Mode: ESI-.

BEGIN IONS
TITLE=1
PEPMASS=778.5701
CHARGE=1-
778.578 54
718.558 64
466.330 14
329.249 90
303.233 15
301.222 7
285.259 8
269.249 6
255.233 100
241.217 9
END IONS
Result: Best ion formula, uncertain: C45H79NO7P-. The selected precursor is its M+2 isotope peak. Retention 659 s. CE 25.

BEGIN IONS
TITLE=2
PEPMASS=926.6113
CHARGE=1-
794.561 4
738.614 2
637.768 2
626.127 3
566.580 2
303.233 8 C20H31O2-
301.221 6
112.985 100 C2H2NaO4-
110.941 3
91.963 3
END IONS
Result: Best ion formula, uncertain: C48H90NNaO12P-. This ion alone may not settle the call. Retention 660 s. CE 25.

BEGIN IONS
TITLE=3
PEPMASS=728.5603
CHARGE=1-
467.333 9
466.330 6 C23H49NO6P-
449.323 3
448.320 3
280.236 72
279.233 100 C18H31O2-
81.062 2
END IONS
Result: Best ion formula, uncertain: C41H79NO7P-. Retention 667 s. CE 25.

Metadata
Organism: Mus musculus
Mass spectrometer: Thermo Q Exactive Plus Orbitrap
Material: liver
Genotype: wild type
Method: negative mode, reversed phase C18
Treatment: 24 h fasting then N-acetylcysteine
Time: 3 h NAC
Sample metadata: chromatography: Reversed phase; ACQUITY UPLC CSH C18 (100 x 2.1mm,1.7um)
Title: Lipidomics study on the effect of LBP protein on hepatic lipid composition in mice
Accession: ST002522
